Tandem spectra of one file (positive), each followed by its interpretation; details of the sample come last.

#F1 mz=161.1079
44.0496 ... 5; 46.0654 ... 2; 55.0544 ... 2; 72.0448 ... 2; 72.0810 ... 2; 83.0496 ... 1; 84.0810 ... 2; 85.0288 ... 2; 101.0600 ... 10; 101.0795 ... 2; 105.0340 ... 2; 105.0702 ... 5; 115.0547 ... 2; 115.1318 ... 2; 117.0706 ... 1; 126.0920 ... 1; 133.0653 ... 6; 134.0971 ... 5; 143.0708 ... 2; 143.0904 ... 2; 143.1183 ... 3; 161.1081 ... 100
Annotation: Composition C10H13N2+; not identified further. A better scan would help confirm this. Collision energy 20.

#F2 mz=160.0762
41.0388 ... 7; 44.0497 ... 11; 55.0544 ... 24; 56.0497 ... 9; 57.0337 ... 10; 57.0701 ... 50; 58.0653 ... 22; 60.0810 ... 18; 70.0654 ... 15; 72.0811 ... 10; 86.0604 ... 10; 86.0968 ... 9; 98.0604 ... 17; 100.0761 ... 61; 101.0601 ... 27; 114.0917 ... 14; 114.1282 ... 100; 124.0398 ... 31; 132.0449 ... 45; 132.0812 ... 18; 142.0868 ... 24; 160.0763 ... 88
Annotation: Composition C10H10NO+; not identified further. A better scan would help confirm this. Collision energy 50.

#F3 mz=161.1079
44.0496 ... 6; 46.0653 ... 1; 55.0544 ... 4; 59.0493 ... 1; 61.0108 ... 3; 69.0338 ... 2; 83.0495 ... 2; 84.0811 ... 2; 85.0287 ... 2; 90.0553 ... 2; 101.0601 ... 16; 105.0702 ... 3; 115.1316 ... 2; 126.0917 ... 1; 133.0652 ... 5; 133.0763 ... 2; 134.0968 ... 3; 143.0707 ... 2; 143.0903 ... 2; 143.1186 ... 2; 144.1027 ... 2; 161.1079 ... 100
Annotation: Composition C10H13N2+; not identified further. A better scan would help confirm this. Collision energy 20.

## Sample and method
MS platform: Thermo Orbitrap Exploris 480
Extract: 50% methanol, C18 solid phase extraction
Material: feces
Clinical group: ME/CFS patient
Sample: sample source: Fecal sample; chromatography: Reversed phase; CORTECS UPLC T3 (50 x 2.1mm, 1.6um); condition: MECFS
Project: Fast Targeted Metabolomics for Analyzing Metabolic Diversity of Bacterial Indole Derivatives - fecal samples
